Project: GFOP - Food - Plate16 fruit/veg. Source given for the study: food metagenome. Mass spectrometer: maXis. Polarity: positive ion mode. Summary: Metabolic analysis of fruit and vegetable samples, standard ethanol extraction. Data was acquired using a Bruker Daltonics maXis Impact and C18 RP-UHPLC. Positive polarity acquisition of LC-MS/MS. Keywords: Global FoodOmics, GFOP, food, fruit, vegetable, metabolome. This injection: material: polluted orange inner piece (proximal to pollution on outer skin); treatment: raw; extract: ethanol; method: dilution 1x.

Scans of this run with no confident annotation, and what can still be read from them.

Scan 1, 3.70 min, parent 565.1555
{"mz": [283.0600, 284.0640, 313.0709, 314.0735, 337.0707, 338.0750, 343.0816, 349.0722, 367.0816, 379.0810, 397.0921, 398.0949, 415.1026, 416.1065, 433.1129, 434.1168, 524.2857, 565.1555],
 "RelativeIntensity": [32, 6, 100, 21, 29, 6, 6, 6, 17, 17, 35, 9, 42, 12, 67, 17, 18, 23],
 "annotation": ["C16H11O5+", "", "C17H13O6+", "", "C19H13O6+", "", "C18H15O7+", "", "C20H15O7+ loss of C6H14O7", "", "C21H17O8+ loss of C5H12O6", "", "C21H19O9+ loss of C5H10O5", "", "C21H21O10+ loss of C5H8O4", "", "", "C26H29O14+ precursor"]}
Annotation: Tentatively O=c1cc(-c2ccc(O)cc2)oc2c(C3OC(CO)C(O)C(O)C3OC3OC(CO)C(O)C3O)c(O)cc(O)c12 or a related isomer (C26H28O14, [M+H]+).
Candidates for C26H28O14 [M+H]+, with the chance of each: 0.10 Isovitexin 2''-O-arabinoside, O=c1cc(-c2ccc(O)cc2)oc2cc(O)c(C3OC(CO)C(O)C(O)C3OC3OCC(O)C(O)C3O)c(O)c12; 0.06 O=c1cc(-c2ccc(O)cc2)oc2c(C3OC(CO)C(O)C(O)C3OC3OCC(O)C(O)C3O)c(O)cc(O)c12; 0.04 O=c1cc(-c2ccc(O)cc2)oc2c(C3OC(CO)C(O)C(O)C3OC3OC(CO)C(O)C3O)c(O)cc(O)c12; 0.80 not listed

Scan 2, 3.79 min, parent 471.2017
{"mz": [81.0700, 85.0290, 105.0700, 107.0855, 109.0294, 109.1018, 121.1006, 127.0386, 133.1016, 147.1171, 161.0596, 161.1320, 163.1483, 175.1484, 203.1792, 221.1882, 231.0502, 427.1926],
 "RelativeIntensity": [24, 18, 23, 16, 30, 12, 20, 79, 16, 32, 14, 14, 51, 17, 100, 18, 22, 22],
 "annotation": ["C6H9+", "C4H5O2+", "C8H9+", "C8H11+", "", "C8H13+", "C9H13+", "C6H7O3+", "C10H13+", "C11H15+", "C10H9O2+", "C12H17+", "C12H19+", "C13H19+", "C15H23+", "", "C9H11O7+", ""]}
Annotation: Ion formula probably C26H31O8+.

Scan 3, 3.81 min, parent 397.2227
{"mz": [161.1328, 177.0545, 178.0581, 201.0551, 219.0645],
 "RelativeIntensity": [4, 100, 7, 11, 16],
 "annotation": ["C12H17+", "C10H9O3+", "", "C12H9O3+ loss of C9H24O4", ""]}
Annotation: Likely formula C21H32O7 ([M+H]+, ion C21H33O7+). This scan alone may not settle the call.

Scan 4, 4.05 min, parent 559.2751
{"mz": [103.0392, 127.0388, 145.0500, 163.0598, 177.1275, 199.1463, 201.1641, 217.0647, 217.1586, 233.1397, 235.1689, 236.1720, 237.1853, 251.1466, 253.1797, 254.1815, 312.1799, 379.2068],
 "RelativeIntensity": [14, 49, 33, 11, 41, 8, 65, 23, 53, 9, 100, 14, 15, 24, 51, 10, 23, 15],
 "annotation": ["C4H7O3+", "C6H7O3+", "C6H9O4+", "C6H11O5+", "C12H17O+", "", "C15H21+", "C16H9O+", "C15H21O+", "", "C15H23O2+", "", "C15H25O2+", "", "C15H25O3+", "", "", ""]}
Annotation: Likely formula C27H42O12 ([M+H]+, ion C27H43O12+).

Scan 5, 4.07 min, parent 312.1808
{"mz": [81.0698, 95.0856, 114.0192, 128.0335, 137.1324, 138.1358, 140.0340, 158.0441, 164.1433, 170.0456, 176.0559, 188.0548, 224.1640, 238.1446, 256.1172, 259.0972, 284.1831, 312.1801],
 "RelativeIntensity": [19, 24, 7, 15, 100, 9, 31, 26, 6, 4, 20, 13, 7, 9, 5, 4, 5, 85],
 "annotation": ["C6H9+", "C7H11+", "C4H4NO3+ loss of C12H22O2", "C5H6NO3+ loss of C11H20O2", "C10H17+ loss of C6H9NO5", "", "C6H6NO3+ loss of C10H20O2", "C6H8NO4+ loss of C10H18O", "C11H18N+ loss of C5H8O5", "C7H8NO4+ loss of C9H18O", "C6H10NO5+ loss of C10H16", "C7H10NO5+ loss of C9H16", "C13H22NO2+ loss of C3H4O3", "", "C12H18NO5+ loss of C4H8", "", "", "C16H26NO5+ precursor"]}
Annotation: Likely formula C16H25NO5 ([M+H]+, ion C16H26NO5+).

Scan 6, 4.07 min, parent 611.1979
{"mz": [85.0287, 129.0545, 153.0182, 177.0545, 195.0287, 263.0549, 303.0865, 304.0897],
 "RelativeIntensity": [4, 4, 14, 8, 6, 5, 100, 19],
 "annotation": ["C4H5O2+", "C6H9O3+", "C7H5O4+", "C10H9O3+", "C9H7O5+", "C13H11O6+", "C16H15O6+", ""]}
Annotation: Tentatively Hesperidin, COc1ccc(C2CC(=O)c3c(O)cc(OC4OC(COC5OC(C)C(O)C(O)C5O)C(O)C(O)C4O)cc3O2)cc1O or a related isomer (C28H34O15, [M+H]+).
Candidates for C28H34O15 [M+H]+, with the chance of each: 0.52 Hesperidin, COc1ccc(C2CC(=O)c3c(O)cc(OC4OC(COC5OC(C)C(O)C(O)C5O)C(O)C(O)C4O)cc3O2)cc1O; 0.15 Neohesperidin, COc1ccc(C2CC(=O)c3c(O)cc(OC4OC(CO)C(O)C(O)C4OC4OC(C)C(O)C(O)C4O)cc3O2)cc1O; 0.33 not listed

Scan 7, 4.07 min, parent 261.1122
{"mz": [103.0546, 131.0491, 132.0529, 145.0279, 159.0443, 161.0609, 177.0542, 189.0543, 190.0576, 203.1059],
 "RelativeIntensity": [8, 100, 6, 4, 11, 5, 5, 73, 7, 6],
 "annotation": ["C8H7+ loss of C7H10O4", "C9H7O+ loss of C6H10O3", "", "C9H5O2+ loss of C6H12O2", "C10H7O2+ loss of C5H10O2", "", "C10H9O3+ loss of C5H8O", "C11H9O3+ loss of C4H8O", "", "C13H15O2+ loss of C2H2O2"]}
Annotation: Tentatively Isomeranzin, COc1ccc2ccc(=O)oc2c1CC(=O)C(C)C or a related isomer (C15H16O4, [M+H]+).
Candidates, with the chance of each: 0.13 Meranzin, COc1ccc2ccc(=O)oc2c1CC(O)C(C)(C)O as [M+H-H2O]+; 0.09 Isomeranzin, COc1ccc2ccc(=O)oc2c1CC(=O)C(C)C as [M+H]+; 0.08 Meranzin, COc1ccc2ccc(=O)oc2c1CC1OC1(C)C as [M+H]+; 0.70 not listed

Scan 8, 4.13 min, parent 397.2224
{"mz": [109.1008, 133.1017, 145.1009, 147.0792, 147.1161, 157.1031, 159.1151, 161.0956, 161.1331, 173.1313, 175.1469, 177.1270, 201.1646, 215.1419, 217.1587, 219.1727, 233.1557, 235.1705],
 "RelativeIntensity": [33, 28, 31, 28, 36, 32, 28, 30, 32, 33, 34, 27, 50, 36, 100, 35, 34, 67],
 "annotation": ["C8H13+", "C10H13+", "C11H13+", "", "C11H15+", "", "", "C11H13O+", "C12H17+", "", "", "C12H17O+", "C15H21+ loss of C6H12O7", "C15H19O+ loss of C6H14O6", "C15H21O+ loss of C6H12O6", "", "", ""]}
Annotation: Likely formula C21H32O7 ([M+H]+, ion C21H33O7+).
Candidates for C21H32O7 [M+H]+, with the chance of each: 0.10 CC1CCC23CCC(OC4OC(CO)C(O)C(O)C4O)C12C(C=O)=CC3(C)C; 0.90 not listed

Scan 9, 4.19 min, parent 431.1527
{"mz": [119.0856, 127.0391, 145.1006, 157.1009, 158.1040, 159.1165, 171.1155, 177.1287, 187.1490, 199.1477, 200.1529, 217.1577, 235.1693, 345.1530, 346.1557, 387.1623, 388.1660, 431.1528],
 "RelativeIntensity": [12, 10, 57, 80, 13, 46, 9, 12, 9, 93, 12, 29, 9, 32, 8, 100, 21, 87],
 "annotation": ["C9H11+", "C6H7O3+", "C11H13+", "C12H13+", "", "C12H15+", "", "", "C14H19+", "C15H19+", "", "C15H21O+", "C15H23O2+ loss of C2H5NaO9", "C16H25O8+ loss of CH3NaO3", "", "C16H28NaO9+ loss of CO2", "", "C17H28NaO11+ precursor"]}
Annotation: Likely formula C17H28O11 ([M+Na]+, ion C17H28NaO11+). This scan alone may not settle the call.

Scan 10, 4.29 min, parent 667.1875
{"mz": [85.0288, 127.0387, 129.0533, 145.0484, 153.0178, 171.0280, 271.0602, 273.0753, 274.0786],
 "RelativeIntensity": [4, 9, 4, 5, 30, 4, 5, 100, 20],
 "annotation": ["C4H5O2+", "C6H7O3+", "", "C6H9O4+", "C7H5O4+", "C7H7O5+", "C15H11O5+", "C15H13O5+", ""]}
Annotation: [M+H]+ of C30H34O17; probably 6''-O-Malonylnaringin, CC1OC(OC2C(Oc3cc(O)c4c(c3)OC(c3ccc(O)cc3)CC4=O)OC(COC(=O)CC(=O)O)C(O)C2O)C(O)C(O)C1O or a near isomer.
Candidates for C30H34O17 [M+H]+, with the chance of each: 0.71 6''-O-Malonylnaringin, CC1OC(OC2C(Oc3cc(O)c4c(c3)OC(c3ccc(O)cc3)CC4=O)OC(COC(=O)CC(=O)O)C(O)C2O)C(O)C(O)C1O; 0.29 not listed

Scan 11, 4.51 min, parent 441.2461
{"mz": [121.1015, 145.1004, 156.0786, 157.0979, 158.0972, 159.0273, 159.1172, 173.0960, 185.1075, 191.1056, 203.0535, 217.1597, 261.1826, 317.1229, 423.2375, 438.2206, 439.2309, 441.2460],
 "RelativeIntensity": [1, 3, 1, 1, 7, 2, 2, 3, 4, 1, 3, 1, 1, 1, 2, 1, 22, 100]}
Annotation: Ion formula C21H38NaO8+; adduct and structure open. This scan alone may not settle the call.

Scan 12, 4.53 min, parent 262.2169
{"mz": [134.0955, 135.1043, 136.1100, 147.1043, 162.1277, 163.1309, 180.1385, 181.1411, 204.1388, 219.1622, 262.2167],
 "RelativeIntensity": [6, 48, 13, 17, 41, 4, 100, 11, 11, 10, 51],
 "annotation": ["C9H12N+ loss of C8H16O", "C9H13N+•", "", "C10H13N+•", "C11H16N+ loss of C6H12O", "", "C11H18NO+ loss of C6H10", "", "C13H18NO+ loss of C4H10", "", "C17H28NO+ precursor"]}
Annotation: Likely formula C17H27NO ([M+H]+, ion C17H28NO+).

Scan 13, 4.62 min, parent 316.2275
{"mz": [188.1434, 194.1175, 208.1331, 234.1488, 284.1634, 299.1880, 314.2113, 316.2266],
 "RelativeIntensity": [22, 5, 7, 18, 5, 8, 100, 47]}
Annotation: Likely formula C20H29NO2 ([M+H]+, ion C20H30NO2+).

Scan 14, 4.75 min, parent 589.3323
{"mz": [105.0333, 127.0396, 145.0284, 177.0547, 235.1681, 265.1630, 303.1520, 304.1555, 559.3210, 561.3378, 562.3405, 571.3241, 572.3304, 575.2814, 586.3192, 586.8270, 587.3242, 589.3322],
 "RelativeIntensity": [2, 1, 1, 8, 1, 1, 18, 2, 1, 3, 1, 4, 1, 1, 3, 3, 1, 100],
 "annotation": ["C7H5O+", "C6H7O3+", "C9H5O2+", "C10H9O3+", "", "C11H22N4NaO2+", "C11H24N2NaO6+", "", "C26H44N6NaO6+ loss of CH2O", "C26H46N6NaO6+ loss of CO", "", "", "", "", "", "", "", "C27H46N6NaO7+ precursor"]}
Annotation: Ion formula probably C27H46N6NaO7+.

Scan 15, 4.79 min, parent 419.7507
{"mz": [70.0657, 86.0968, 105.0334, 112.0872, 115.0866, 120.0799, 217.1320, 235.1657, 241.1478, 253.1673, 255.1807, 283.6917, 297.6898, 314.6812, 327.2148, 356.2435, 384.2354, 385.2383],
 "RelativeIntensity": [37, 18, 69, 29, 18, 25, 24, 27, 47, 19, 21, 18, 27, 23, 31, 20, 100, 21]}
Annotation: Low-mass fragments fit 115.0866 C5H11N2O+, 112.0872 C5H10N3+, 86.0968 C5H12N+.

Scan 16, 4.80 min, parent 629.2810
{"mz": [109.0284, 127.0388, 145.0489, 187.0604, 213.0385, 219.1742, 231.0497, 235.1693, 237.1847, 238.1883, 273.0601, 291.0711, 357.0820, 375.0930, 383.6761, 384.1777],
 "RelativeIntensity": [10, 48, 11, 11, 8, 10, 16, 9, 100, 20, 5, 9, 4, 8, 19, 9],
 "annotation": ["C6H5O2+", "C6H7O3+", "C6H9O4+", "C8H11O5+", "C9H9O6+", "C15H23O+", "C9H11O7+", "C15H23O2+", "C15H25O2+", "", "C11H13O8+", "C11H15O9+", "C15H17O10+", "C15H19O11+", "", ""]}
Annotation: Likely formula C30H44O14 ([M+H]+, ion C30H45O14+).

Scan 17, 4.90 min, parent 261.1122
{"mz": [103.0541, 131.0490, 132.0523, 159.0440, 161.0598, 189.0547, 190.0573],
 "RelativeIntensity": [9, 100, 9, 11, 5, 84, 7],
 "annotation": ["C8H7+ loss of C7H10O4", "C9H7O+ loss of C6H10O3", "", "C10H7O2+ loss of C5H10O2", "C10H9O2+ loss of C5H8O2", "C11H9O3+ loss of C4H8O", ""]}
Annotation: Tentatively Isomeranzin, COc1ccc2ccc(=O)oc2c1CC(=O)C(C)C or a related isomer (C15H16O4, [M+H]+). Class: Coumarins and derivatives.
Candidates, with the chance of each: 0.13 Meranzin, COc1ccc2ccc(=O)oc2c1CC(O)C(C)(C)O as [M+H-H2O]+; 0.09 Isomeranzin, COc1ccc2ccc(=O)oc2c1CC(=O)C(C)C as [M+H]+; 0.08 Meranzin, COc1ccc2ccc(=O)oc2c1CC1OC1(C)C as [M+H]+; 0.70 not listed

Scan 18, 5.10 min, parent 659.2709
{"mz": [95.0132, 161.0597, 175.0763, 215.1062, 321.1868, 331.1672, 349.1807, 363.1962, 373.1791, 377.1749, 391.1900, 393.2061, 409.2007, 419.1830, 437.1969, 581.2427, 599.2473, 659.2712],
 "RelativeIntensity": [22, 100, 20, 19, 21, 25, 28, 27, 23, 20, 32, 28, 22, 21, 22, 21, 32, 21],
 "annotation": ["C5H3O2+", "C10H9O2+", "", "C14H15O2+", "", "", "C23H25O3+", "C24H27O3+", "C25H25O3+", "C24H25O4+", "C25H27O4+", "C25H29O4+", "C25H29O5+", "", "C26H29O6+", "", "C32H39O11+ loss of C2H4O2", "C34H43O13+ precursor"]}
Annotation: Likely formula C34H42O13 ([M+H]+, ion C34H43O13+).

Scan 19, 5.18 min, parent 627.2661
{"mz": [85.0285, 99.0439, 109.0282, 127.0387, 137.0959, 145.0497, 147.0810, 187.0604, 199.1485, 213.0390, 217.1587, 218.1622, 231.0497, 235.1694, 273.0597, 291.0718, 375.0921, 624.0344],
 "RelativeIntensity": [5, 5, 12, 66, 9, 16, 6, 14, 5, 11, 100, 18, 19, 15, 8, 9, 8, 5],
 "annotation": ["C4H5O2+", "C5H7O2+", "C6H5O2+", "C6H7O3+", "C9H13O+", "C6H9O4+", "C10H11O+", "C8H11O5+", "C15H19+", "C9H9O6+", "C15H21O+", "", "C9H11O7+", "C15H23O2+", "C11H13O8+", "C11H15O9+", "C15H19O11+", ""]}
Annotation: Likely formula C30H42O14 ([M+H]+, ion C30H43O14+).

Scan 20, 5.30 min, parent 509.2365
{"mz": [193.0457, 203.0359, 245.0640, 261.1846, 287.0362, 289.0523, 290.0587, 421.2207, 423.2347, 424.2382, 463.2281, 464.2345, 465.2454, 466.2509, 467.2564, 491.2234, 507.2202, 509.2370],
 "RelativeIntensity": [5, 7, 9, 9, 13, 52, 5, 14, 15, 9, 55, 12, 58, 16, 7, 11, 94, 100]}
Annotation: Ion formula probably C24H38NaO10+. This scan alone may not settle the call.

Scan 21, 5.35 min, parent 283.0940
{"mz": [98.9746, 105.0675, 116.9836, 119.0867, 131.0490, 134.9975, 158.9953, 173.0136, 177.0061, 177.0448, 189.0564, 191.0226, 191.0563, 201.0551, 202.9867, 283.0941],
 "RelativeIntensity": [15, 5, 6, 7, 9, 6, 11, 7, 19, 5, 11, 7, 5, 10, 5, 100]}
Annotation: Ion formula C15H16NaO4+; adduct and structure open. Another ion of the same compound would help confirm this.

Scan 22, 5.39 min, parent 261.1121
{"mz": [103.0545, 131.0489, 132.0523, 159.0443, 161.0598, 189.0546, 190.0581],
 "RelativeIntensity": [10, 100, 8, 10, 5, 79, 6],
 "annotation": ["C8H7+ loss of C7H10O4", "C9H7O+ loss of C6H10O3", "", "C10H7O2+ loss of C5H10O2", "C10H9O2+ loss of C5H8O2", "C11H9O3+ loss of C4H8O", ""]}
Annotation: Tentatively Isomeranzin, COc1ccc2ccc(=O)oc2c1CC(=O)C(C)C or a related isomer (C15H16O4, [M+H]+).
Candidates, with the chance of each: 0.13 Meranzin, COc1ccc2ccc(=O)oc2c1CC(O)C(C)(C)O as [M+H-H2O]+; 0.09 Isomeranzin, COc1ccc2ccc(=O)oc2c1CC(=O)C(C)C as [M+H]+; 0.08 Meranzin, COc1ccc2ccc(=O)oc2c1CC1OC1(C)C as [M+H]+; 0.70 not listed

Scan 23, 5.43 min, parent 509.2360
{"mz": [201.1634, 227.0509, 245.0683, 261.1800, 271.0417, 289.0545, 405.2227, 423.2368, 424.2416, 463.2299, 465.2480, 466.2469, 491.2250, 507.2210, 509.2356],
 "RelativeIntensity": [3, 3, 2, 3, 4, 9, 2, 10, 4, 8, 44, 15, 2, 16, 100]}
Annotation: Likely formula C24H38O10 ([M+Na]+, ion C24H38NaO10+).

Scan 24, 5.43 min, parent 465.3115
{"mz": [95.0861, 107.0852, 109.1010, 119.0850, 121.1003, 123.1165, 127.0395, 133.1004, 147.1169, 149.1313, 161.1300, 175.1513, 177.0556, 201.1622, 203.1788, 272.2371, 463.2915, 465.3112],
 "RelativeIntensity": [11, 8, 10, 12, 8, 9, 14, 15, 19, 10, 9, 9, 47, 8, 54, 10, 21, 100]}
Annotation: Low-mass fragments fit 147.1169 C11H15+, 123.1165 C9H15+, 119.0850 C9H11+, 109.1010 C8H13+, 107.0852 C8H11+.

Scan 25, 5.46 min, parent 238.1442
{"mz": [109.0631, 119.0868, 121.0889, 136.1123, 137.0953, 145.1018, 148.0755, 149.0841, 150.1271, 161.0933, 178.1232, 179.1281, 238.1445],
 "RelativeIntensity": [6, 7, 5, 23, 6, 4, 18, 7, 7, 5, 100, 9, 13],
 "annotation": ["", "", "", "C9H14N+ loss of C4H6O3", "C9H13O+ loss of C4H7NO2", "C11H13+ loss of C2H7NO3", "C9H10NO+ loss of C4H10O2", "", "C10H16N+ loss of C3H4O3", "", "C11H16NO+ loss of C2H4O2", "", "C13H20NO3+ precursor"]}
Annotation: Likely formula C13H19NO3 ([M+H]+, ion C13H20NO3+).
